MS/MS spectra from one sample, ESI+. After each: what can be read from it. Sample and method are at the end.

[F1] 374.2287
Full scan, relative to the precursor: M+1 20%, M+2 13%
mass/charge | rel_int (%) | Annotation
69.070 | 9 | C5H9+
71.030 | 8 | 
73.047 | 8 | 
86.097 | 100 | C5H12N+
91.058 | 11 | 
111.986 | 9 | 
150.002 | 7 | 
150.012 | 9 | 
202.855 | 8 | 
213.236 | 8 | 
216.250 | 8 | 
243.135 | 12 | C11H19N2O4+
287.122 | 9 | 
358.069 | 10 | 
Result: Tentatively CC(C)CC(NC(=O)C(CC(C)C)NC(=O)CCC(N)C(=O)O)C(=O)O or a related isomer (C17H31N3O6, [M+H]+). This scan alone may not settle the call. (p = 0.51). Elutes at 472 s. CE 35.
Structure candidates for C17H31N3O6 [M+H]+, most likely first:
- CC(C)CC(NC(=O)C(CC(C)C)NC(=O)CCC(N)C(=O)O)C(=O)O 37%
- CCCCC(NC(=O)C(CC(C)C)NC(=O)CCC(N)C(=O)O)C(=O)O 3%
- not listed 60%

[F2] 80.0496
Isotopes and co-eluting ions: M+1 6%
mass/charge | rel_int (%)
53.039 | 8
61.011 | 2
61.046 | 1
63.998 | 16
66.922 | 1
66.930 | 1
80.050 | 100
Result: Best ion formula, uncertain: C5H6N+. Elutes at 461 s. CE 35.

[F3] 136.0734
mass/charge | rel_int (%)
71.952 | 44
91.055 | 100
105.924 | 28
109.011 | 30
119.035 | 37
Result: Ion formula C6H11NNaO+; adduct and structure open. This ion alone may not settle the call. The spectrum may be mixed. Elutes at 462 s. CE 35.

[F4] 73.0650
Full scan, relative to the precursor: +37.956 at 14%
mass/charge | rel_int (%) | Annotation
51.979 | 13 | 
55.055 | 100 | C4H7+ (H2O lost)
58.042 | 15 | 
63.783 | 14 | 
67.619 | 18 | 
73.065 | 60 | C4H9O+ (precursor)
Result: Ion formula C4H9O+; adduct and structure open. (p = 1.00). Elutes at 463 s. CE 35.
Structure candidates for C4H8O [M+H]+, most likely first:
- 2-methylpropanal, CC(C)C=O 33%
- Butanone, CCC(C)=O 13%
- Butanal, CCCC=O 8%
- not listed 46%

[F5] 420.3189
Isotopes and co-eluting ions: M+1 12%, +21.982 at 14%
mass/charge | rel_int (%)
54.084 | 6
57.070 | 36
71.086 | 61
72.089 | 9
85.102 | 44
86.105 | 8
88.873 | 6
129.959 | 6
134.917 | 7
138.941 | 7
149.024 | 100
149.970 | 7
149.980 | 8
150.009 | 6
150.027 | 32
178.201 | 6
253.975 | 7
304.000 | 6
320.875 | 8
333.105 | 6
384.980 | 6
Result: Likely formula C26H42O4 ([M+H]+, ion C26H43O4+). The selected precursor is its M+1 isotope peak. (p = 0.93). Elutes at 471 s. CE 35.

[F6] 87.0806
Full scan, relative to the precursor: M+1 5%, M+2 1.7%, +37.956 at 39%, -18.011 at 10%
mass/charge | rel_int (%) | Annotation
53.645 | 9 | 
54.238 | 9 | 
59.140 | 10 | 
69.070 | 100 | C5H9+ (H2O lost)
81.931 | 8 | 
87.081 | 23 | C5H11O+ (precursor)
Result: Ion formula C5H11O+; adduct and structure open. This scan alone may not settle the call. (p = 0.98). Elutes at 464 s. CE 35.
Structure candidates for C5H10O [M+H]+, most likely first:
- Cyclopentanol, OC1CCCC1 13%
- 2-methyl-3-buten-2-ol, C=CC(C)(C)O 4%
- not listed 83%

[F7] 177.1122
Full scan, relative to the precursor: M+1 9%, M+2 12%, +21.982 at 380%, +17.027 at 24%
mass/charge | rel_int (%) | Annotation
56.965 | 3 | 
59.049 | 11 | C3H7O+
68.891 | 2 | 
73.065 | 100 | C4H9O+
84.960 | 6 | 
85.029 | 2 | 
86.943 | 2 | 
87.045 | 15 | C4H7O2+ (C4H10O2 lost)
88.022 | 6 | 
90.018 | 6 | 
100.959 | 4 | 
101.060 | 4 | C5H9O2+ (C3H8O2 lost)
121.102 | 3 | 
125.164 | 2 | 
145.035 | 2 | 
Result: Likely formula C8H16O4 ([M+H]+, ion C8H17O4+). (p = 0.87). Elutes at 472 s. CE 35.

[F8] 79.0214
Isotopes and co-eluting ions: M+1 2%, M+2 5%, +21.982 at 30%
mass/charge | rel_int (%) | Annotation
54.721 | 2 | 
61.011 | 19 | C2H5S+ (H2O lost)
62.019 | 6 | 
62.990 | 4 | 
63.998 | 100 | 
79.022 | 80 | C2H7OS+ (precursor)
Result: [M+H]+ of C2H6OS: Dimethyl sulfoxide, C[S+](C)[O-]. (p = 0.90). Elutes at 470 s. CE 35.
Structure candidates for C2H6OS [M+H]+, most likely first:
- Dimethyl sulfoxide, C[S+](C)[O-] 90%
- not listed 10%

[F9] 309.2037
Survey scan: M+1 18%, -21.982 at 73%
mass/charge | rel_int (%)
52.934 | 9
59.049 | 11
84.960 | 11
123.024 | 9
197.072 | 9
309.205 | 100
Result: Ion formula C16H30NaO4+; adduct and structure open. This ion alone may not settle the call. Elutes at 465 s. CE 35.

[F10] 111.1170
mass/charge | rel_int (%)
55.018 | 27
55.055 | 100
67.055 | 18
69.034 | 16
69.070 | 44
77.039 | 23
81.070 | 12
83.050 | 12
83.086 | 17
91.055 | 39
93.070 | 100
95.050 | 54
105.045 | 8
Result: Ion formula C8H15+; adduct and structure open. The spectrum may be mixed. Elutes at 469 s. CE 35.

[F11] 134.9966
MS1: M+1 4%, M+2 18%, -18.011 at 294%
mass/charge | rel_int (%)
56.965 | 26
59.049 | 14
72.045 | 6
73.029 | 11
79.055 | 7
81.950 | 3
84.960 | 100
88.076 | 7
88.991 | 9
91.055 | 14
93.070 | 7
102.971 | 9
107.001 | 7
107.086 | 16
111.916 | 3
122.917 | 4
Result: Probably not a sample metabolite as such: calcium adduct ion, CaC2H7O4+. (p = 0.78). Elutes at 473 s. CE 35.

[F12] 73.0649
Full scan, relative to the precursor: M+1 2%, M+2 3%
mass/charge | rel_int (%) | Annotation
52.471 | 13 | 
53.165 | 14 | 
54.758 | 15 | 
55.055 | 100 | C4H7+ (H2O lost)
59.508 | 14 | 
66.605 | 14 | 
73.065 | 57 | C4H9O+ (precursor)
Result: Ion formula C4H9O+; adduct and structure open. This scan alone may not settle the call. (p = 0.97). Elutes at 470 s. CE 35.
Structure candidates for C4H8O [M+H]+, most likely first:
- 2-methylpropanal, CC(C)C=O 13%
- Butanone, CCC(C)=O 6%
- Butanal, CCCC=O 3%
- not listed 78%

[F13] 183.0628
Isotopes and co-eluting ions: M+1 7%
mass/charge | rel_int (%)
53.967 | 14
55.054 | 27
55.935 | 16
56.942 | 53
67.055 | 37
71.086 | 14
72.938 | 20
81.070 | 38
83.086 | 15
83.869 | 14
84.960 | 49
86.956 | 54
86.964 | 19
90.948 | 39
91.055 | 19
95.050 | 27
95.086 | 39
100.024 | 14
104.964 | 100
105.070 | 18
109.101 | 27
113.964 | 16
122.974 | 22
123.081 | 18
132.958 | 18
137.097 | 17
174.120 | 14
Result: Best ion formula, uncertain: C7H12NaO4+. This spectrum alone may not be enough to confirm it. Some main peaks are unassigned, so the spectrum may be mixed. Elutes at 469 s. CE 35.

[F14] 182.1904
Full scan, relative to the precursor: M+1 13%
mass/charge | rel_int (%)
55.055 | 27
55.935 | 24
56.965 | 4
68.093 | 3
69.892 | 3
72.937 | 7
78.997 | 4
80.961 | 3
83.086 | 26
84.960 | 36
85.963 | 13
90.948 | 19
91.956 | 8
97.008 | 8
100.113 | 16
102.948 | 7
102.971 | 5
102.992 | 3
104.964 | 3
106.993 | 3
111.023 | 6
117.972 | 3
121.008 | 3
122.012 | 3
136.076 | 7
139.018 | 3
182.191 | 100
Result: Ion formula C12H24N+; adduct and structure open. Elutes at 461 s. CE 35.

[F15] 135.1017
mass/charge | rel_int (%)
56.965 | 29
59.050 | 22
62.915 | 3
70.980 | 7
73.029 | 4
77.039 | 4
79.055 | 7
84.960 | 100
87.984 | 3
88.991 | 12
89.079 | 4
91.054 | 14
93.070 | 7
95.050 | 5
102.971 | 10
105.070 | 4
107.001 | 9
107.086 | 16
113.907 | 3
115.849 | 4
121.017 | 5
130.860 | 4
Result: Best ion formula, uncertain: C6H15O3+. Some main peaks are unassigned, so the spectrum may be mixed. The spectrum may be mixed. Elutes at 472 s. CE 35.

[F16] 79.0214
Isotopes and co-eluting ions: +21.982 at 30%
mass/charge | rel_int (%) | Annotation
61.011 | 18 | C2H5S+ (H2O lost)
62.019 | 5 | 
62.990 | 4 | 
63.998 | 100 | 
66.301 | 2 | 
79.022 | 77 | C2H7OS+ (precursor)
Result: [M+H]+ of C2H6OS: Dimethyl sulfoxide, C[S+](C)[O-]. (p = 0.90). Elutes at 465 s. CE 35.
Structure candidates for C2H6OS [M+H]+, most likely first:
- Dimethyl sulfoxide, C[S+](C)[O-] 90%
- not listed 10%

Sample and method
Organism: Vibrio cholerae
MS platform: Thermo Fusion Orbitrap
Run details: genotype: wild type; material: bacterial cells; strain: N16961 background; method: rp pos; sample source: Bacterial origin
Dataset: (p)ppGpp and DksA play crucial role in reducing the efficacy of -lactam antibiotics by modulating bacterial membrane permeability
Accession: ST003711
